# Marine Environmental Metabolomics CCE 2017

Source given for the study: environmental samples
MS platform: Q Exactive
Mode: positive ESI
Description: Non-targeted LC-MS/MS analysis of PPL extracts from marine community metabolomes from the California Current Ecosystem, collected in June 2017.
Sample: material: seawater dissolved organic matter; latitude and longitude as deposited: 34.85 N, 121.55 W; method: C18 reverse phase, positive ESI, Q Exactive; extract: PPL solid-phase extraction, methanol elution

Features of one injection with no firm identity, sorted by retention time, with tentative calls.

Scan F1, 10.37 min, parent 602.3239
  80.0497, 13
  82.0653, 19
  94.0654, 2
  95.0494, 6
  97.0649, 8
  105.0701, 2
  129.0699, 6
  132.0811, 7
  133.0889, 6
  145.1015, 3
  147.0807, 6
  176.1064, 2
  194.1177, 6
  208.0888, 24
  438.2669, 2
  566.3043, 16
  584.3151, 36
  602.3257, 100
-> Losses from the precursor: H2O to 584.3151, 2 H2O to 566.3043. Tentative formulas, best first: C33H49NO7P+ (100% of fragment height); C40H44NO4+ (97% of fragment height). If right, neutral C33H48NO7P, [M+H]+. If C33H49NO7P+: main product ions: 584.3151 C33H47NO6P+, 566.3043 C33H45NO5P+, 194.1177 C11H16NO2+, 176.1064 C11H14NO+, 147.0807 C10H11O+, 132.0811 C9H10N+, 129.0699 C10H9+, 105.0701 C8H9+, 97.0649 C6H9O+, 95.0494 C6H7O+, 94.0654 C6H8N+, 82.0653 C5H8N+, 80.0497 C5H6N+. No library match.

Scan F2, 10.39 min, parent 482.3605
  86.0965, 10 C5H12N+
  104.1070, 100 C5H14NO+
  124.9999, 6 C2H6O4P+
  184.0735, 13 C5H15NO4P+
  482.3607, 20 precursor
-> Likely the lipid LPC O-16:0 (C24H52NO6P, [M+H]+). Confidence 0.84.

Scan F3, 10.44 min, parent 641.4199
  105.0699, 39 C8H9+
  107.0855, 52 C8H11+
  119.0855, 57 C9H11+
  121.1011, 54 C9H13+
  133.1011, 41 C10H13+
  143.0855, 38 C11H11+
  145.1012, 50
  149.0961, 46 C10H13O+
  157.1012, 58 C12H13+
  159.1169, 42 C12H15+
  165.0911, 61 C10H13O2+
  171.1168, 48 C13H15+
  183.1168, 38 C14H15+
  203.1431, 62 C14H19O+
  215.1432, 55 C15H19O+
  221.1539, 79 C14H21O2+
  549.3575, 100 C35H49O5+
  641.4207, 83 precursor
-> Ion formula C42H57O5+; adduct and structure open. Likely class: Prenol lipids. Confidence 0.95.
Chance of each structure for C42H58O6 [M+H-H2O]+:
- Fucoxanthin, CC(=O)OC1CC(C)(C)C(=C=CC(C)=CC=CC(C)=CC=CC=C(C)C=CC=C(C)C(=O)CC23OC2(C)CC(O)CC3(C)C)C(C)(O)C1, p=23%
- none of these, p=77%

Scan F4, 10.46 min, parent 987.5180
  176.9930, 4
  195.0029, 100 C3H9NaO6P+
  311.2581, 16 C19H35O3+
  505.2535, 42
-> Best ion formula, uncertain: C44H86NaO18P2+. Likely class: Glycerophospholipids. Confidence 0.83.

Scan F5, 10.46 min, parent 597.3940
  93.0700, 18 C7H9+
  119.0856, 7 C9H11+
  121.1012, 40 C9H13+
  149.0962, 19 C10H13O+
  165.0911, 10 C10H13O2+
  167.1068, 100 C10H15O2+
  185.0961, 9 C13H13O+
  189.1272, 8 C13H17O+
  203.1433, 10 C14H19O+
  215.1430, 10 C15H19O+
  221.1531, 15 C14H21O2+
  223.1121, 20 C16H15O+
  233.1537, 44 C15H21O2+
  273.1853, 8 C18H25O2+
  299.1996, 14 C20H27O2+
  363.2322, 7 C25H31O2+
  505.3320, 12 C33H45O4+
  597.3964, 19 precursor
-> Best ion formula, uncertain: C40H53O4+. Confidence 0.77.

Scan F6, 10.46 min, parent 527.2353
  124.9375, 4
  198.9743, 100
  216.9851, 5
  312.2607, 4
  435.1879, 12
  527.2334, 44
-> Tentative formulas, best first: C24H39N4O5S2+ (91% of fragment height). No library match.

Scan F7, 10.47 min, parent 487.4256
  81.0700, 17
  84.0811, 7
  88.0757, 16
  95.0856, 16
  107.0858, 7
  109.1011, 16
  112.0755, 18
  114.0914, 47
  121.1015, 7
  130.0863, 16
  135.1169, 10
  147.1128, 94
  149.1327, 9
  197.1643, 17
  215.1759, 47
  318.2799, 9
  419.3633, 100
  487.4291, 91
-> Losses from the precursor: C5H8 to 419.3633. Tentative formulas, best first: C31H55N2O2+ (97% of fragment height). If right, neutral C31H54N2O2, [M+H]+. If C31H55N2O2+: peaks explained: 419.3633 C26H47N2O2+, 318.2799 C21H36NO+, 215.1759 C11H23N2O2+, 197.1643 C11H21N2O+, 149.1327 C11H17+, 147.1128 C6H15N2O2+, 135.1169 C10H15+, 130.0863 C6H12NO2+, 121.1015 C9H13+, 114.0914 C6H12NO+, 112.0755 C6H10NO+, 109.1011 C8H13+, 107.0858 C8H11+, 95.0856 C7H11+, 88.0757 C4H10NO+, 84.0811 C5H10N+, 81.0700 C6H9+. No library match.

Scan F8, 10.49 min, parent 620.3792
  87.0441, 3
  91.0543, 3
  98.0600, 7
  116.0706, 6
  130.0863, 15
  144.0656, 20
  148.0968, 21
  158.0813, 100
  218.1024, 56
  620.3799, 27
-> Tentative formulas, best first: C34H54NO9+ (98% of fragment height). If C34H54NO9+: assigned ions: 218.1024 C9H16NO5+, 158.0813 C7H12NO3+. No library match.

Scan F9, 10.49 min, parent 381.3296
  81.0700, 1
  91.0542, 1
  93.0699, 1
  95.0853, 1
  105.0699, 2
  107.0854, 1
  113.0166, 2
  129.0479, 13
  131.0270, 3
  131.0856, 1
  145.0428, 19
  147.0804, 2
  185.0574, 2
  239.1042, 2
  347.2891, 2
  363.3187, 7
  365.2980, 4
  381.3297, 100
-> Losses from the precursor: H2O to 363.3187. Low-mass fragments fit 107.0854 C8H11+, 105.0699 C8H9+, 95.0853 C7H11+, 91.0542 C7H7+. No confident formula. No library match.

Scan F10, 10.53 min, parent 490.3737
  86.0965, 4
  104.1070, 100 C5H14NO+
  132.1019, 19 C6H14NO2+
  490.3739, 95 precursor
-> Likely LDGCC 16:0, CCCCCCCCCCCCCCCC(=O)OCC(O)COC(OCC[N+](C)(C)C)C(=O)[O-] or a close isomer (C26H51NO7, [M+H]+). Confidence 0.84.
Chance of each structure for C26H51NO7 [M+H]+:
- LDGCC 16:0, CCCCCCCCCCCCCCCC(=O)OCC(O)COC(OCC[N+](C)(C)C)C(=O)[O-], p=84%
- none of these, p=16%

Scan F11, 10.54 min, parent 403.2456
  79.0546, 9 C6H7+
  81.0700, 8 C6H9+
  91.0542, 7 C7H7+
  93.0698, 8 C7H9+
  95.0856, 15 C7H11+
  105.0698, 14 C8H9+
  107.0857, 15 C8H11+
  109.1013, 8 C8H13+
  119.0856, 17 C9H11+
  131.0850, 6 C10H11+
  133.1012, 24 C10H13+
  135.0804, 6 C9H11O+
  145.1016, 7
  161.0958, 7 C11H13O+
  339.1927, 40
  367.1881, 24
  371.2205, 36 C21H32NaO4+
  403.2477, 100 precursor
-> Ion C22H36NaO5+, likely [M+Na]+ of C22H36O5; structure open. Confidence 0.88.
Chance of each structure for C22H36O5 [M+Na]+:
- COC1OC2(OC)CC(O)C(C)C2C2C(C(C)=CCC=C(C)C)CC(O)C12, p=8%
- CCCCCC(C=CC1C(OC)CC(=O)C1CC=CCCCC(=O)O)OC, p=5%
- none of these, p=87%

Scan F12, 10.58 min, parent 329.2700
  79.0544, 22 C6H7+
  81.0701, 22 C6H9+
  93.0699, 37 C7H9+
  105.0699, 27 C8H9+
  107.0855, 38 C8H11+
  117.0546, 90 C5H9O3+
  117.0693, 21 C9H9+
  119.0855, 23 C9H11+
  121.1012, 33 C9H13+
  131.0855, 48 C10H11+
  143.0855, 21 C11H11+
  145.1012, 21
  149.0961, 100 C10H13O+
  161.0961, 34 C11H13O+
  173.0960, 26
  213.1273, 36
  279.1742, 20
  297.1837, 37
-> Best ion formula, uncertain: C19H37O4+.

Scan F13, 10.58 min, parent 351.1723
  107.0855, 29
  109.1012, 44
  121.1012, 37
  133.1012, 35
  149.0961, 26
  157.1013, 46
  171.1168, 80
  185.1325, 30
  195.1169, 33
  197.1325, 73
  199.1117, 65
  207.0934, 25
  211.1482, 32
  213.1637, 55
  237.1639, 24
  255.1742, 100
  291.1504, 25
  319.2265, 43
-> Losses from the precursor: C2H4O2 to 291.1504. Low-mass fragments fit 171.1168 C13H15+, 157.1013 C12H13+, 149.0961 C10H13O+, 133.1012 C10H13+, 121.1012 C9H13+, 109.1012 C8H13+, 107.0855 C8H11+. Tentative formulas, best first: C19H28O4P+ (95% of fragment height). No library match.

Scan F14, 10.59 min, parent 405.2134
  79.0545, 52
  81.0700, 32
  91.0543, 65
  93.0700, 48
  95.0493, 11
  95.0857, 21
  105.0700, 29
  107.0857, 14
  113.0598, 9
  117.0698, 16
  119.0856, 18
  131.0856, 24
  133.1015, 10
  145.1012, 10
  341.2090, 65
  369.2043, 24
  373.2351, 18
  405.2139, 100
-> Low-mass fragments fit 133.1015 C10H13+, 131.0856 C10H11+, 119.0856 C9H11+, 117.0698 C9H9+, 113.0598 C6H9O2+, 107.0857 C8H11+, 105.0700 C8H9+, 95.0857 C7H11+, 95.0493 C6H7O+, 93.0700 C7H9+, 91.0543 C7H7+, 81.0700 C6H9+, 79.0545 C6H7+. Tentative formulas, best first: C20H29N4O5+ (90% of fragment height); C26H27F2N2+ (83% of fragment height). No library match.

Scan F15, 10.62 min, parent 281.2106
  79.0544, 16 C6H7+
  81.0337, 14 C5H5O+
  81.0701, 16 C6H9+
  83.0857, 10 C6H11+
  93.0699, 24 C7H9+
  95.0856, 53 C7H11+
  107.0855, 27 C8H11+
  109.1012, 14 C8H13+
  119.0856, 13 C9H11+
  121.1012, 23 C9H13+
  123.0804, 75 C8H11O+
  125.0961, 15 C8H13O+
  133.1012, 30 C10H13+
  135.1169, 16 C10H15+
  147.1168, 16 C11H15+
  171.1166, 11
  213.1639, 15 C16H21+
  249.1849, 100 C16H25O2+
-> A weak lead: FA 16:3;O methyl ester, C17H28O3, [M+H]+. Confidence 0.70.

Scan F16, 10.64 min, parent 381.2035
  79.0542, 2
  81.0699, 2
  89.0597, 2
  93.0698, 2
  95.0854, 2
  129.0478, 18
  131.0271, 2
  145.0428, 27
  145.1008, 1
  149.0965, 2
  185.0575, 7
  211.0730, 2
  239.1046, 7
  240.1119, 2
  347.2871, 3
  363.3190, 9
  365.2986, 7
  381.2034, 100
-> Best ion formula, uncertain: C22H30NaO4+. This ion alone may not settle the call.

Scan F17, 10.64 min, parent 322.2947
  85.1012, 19 C6H13+
  89.0597, 100
  107.0703, 6 C4H11O3+
  133.0859, 23
  151.0965, 74 C6H15O4+
  305.2681, 15 C17H37O4+
-> Tentatively 2-[2-(2-undecoxyethoxy)ethoxy]ethanol, CCCCCCCCCCCOCCOCCOCCO or a related isomer (C17H36O4, [M+NH4]+). Confidence 0.69.
Chance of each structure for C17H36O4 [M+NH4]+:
- 2-[2-(2-undecoxyethoxy)ethoxy]ethanol, CCCCCCCCCCCOCCOCCOCCO, p=69%
- 2-[2-[2-(9-methyldecoxy)ethoxy]ethoxy]ethanol, CC(C)CCCCCCCCOCCOCCOCCO, p=7%
- none of these, p=24%

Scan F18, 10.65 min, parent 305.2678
  85.1013, 20 C6H13+
  89.0597, 100
  97.1012, 2
  107.0703, 6 C4H11O3+
  133.0859, 19
  151.0966, 28 C6H15O4+
-> Likely 2-[2-(2-undecoxyethoxy)ethoxy]ethanol, CCCCCCCCCCCOCCOCCOCCO or a close isomer (C17H36O4, [M+H]+). Confidence 0.71.
Chance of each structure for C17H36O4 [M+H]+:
- 2-[2-(2-undecoxyethoxy)ethoxy]ethanol, CCCCCCCCCCCOCCOCCOCCO, p=71%
- 2-[2-[2-(8-methyldecoxy)ethoxy]ethoxy]ethanol, CCC(C)CCCCCCCOCCOCCOCCO, p=3%
- none of these, p=26%

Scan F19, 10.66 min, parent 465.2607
  81.0700, 6 C6H9+
  83.0856, 17 C6H11+
  93.0700, 3
  95.0855, 5 C7H11+
  97.0649, 2
  97.1012, 15 C7H13+
  98.9842, 23 H4O4P+
  107.0855, 3
  111.1168, 5 C8H15+
  121.1012, 7 C9H13+
  129.0545, 3
  135.1168, 5 C10H15+
  136.9998, 5 C3H6O4P+
  155.0104, 54 C3H8O5P+
  219.2112, 2
  237.2212, 8 C16H29O+
  311.2574, 100 C19H35O3+
  447.2507, 16 C22H40O7P+
-> Best ion formula, uncertain: C22H42O8P+. Confidence 0.81.

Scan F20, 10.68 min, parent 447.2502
  81.0700, 13 C6H9+
  83.0857, 33 C6H11+
  93.0698, 8 C7H9+
  95.0856, 9 C7H11+
  97.1012, 27 C7H13+
  98.9842, 44 H4O4P+
  107.0855, 6 C8H11+
  111.1169, 9 C8H15+
  121.1011, 13 C9H13+
  135.1165, 9 C10H15+
  136.9998, 89 C3H6O4P+
  155.0104, 89 C3H8O5P+
  193.0258, 17 C6H10O5P+
  211.0369, 12 C6H12O6P+
  237.2215, 14 C16H29O+
  303.1611, 47
  311.2575, 86 C19H35O3+
  447.2504, 100 precursor
-> Best ion formula, uncertain: C22H40O7P+. Confidence 0.78.

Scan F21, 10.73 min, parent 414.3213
  85.1012, 19 C6H13+
  89.0597, 50
  91.0543, 5 C7H7+
  93.0701, 11 C7H9+
  95.0856, 4 C7H11+
  121.0648, 70 C8H9O+
  133.0860, 28
  147.0807, 5 C10H11O+
  165.0910, 42 C10H13O2+
  177.1122, 6
  183.1017, 5 C10H15O3+
  209.1169, 11 C12H17O3+
  227.1268, 4
  247.2056, 6
  271.1537, 100 C14H23O5+
  291.2322, 7
  297.2979, 8
  397.2953, 8 C23H41O5+
-> Ion C23H44NO5+, likely [M+NH4]+ of C23H40O5; structure open. Confidence 1.00.
Chance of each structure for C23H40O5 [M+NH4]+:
- CCCCCCC(C)(C)c1ccc(OCCOCCOCCOCCO)cc1, p=30%
- none of these, p=70%

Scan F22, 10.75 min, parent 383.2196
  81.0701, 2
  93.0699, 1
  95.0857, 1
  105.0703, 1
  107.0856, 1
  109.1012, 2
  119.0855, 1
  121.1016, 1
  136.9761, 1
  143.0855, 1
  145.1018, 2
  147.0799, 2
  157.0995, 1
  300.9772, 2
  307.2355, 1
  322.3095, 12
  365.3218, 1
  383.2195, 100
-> Best ion formula, uncertain: C22H32NaO4+.

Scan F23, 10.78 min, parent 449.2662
  81.0702, 8 C6H9+
  83.0856, 7 C6H11+
  85.1012, 8 C6H13+
  88.0215, 9
  93.0701, 7 C7H9+
  95.0856, 22 C7H11+
  98.9842, 30 H4O4P+
  109.1012, 18 C8H13+
  121.1014, 5 C9H13+
  123.0804, 5 C8H11O+
  131.0855, 6 C10H11+
  136.9999, 73 C3H6O4P+
  155.0106, 85 C3H8O5P+
  193.0258, 17 C6H10O5P+
  211.0365, 8 C6H12O6P+
  213.1275, 4 C15H17O+
  313.2736, 67 C19H37O3+
  449.2684, 100 precursor
-> Best ion formula, uncertain: C22H42O7P+. This ion alone may not settle the call. Confidence 0.72.

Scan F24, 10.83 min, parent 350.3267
  85.1013, 56 C6H13+
  87.0442, 9 C4H7O2+
  89.0598, 73
  99.1168, 6 C7H15+
  103.0391, 14 C4H7O3+
  103.0755, 17 C5H11O2+
  107.0704, 11 C4H11O3+
  119.0704, 6 C5H11O3+
  133.0860, 19
  147.0652, 4
  151.0966, 100 C6H15O4+
  165.0761, 4
  185.1539, 14 C11H21O2+
  333.3000, 23 C19H41O4+
-> Tentatively 2-[2-(2-tridecoxyethoxy)ethoxy]ethanol, CCCCCCCCCCCCCOCCOCCOCCO or a related isomer (C19H40O4, [M+NH4]+). Likely class: Organooxygen compounds. Confidence 0.56.
Chance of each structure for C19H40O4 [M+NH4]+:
- 2-[2-(2-tridecoxyethoxy)ethoxy]ethanol, CCCCCCCCCCCCCOCCOCCOCCO, p=56%
- none of these, p=44%

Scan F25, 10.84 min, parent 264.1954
  125.0956, 2
  137.0472, 31 C7H7NO2+•
  152.0707, 86 C8H10NO2+
  223.2059, 57
  224.2523, 2
  264.1957, 100 precursor
-> Ion C16H26NO2+, likely [M+H]+ of C16H25NO2; structure open. This scan alone may not settle the call. Confidence 0.88.
Chance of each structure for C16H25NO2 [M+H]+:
- 2-ethylhexyl 4-(methylamino)benzoate, CCCCC(CC)COC(=O)c1ccc(NC)cc1, p=26%
- octan-2-yl 4-(methylamino)benzoate, CCCCCCC(C)OC(=O)c1ccc(NC)cc1, p=7%
- none of these, p=67%
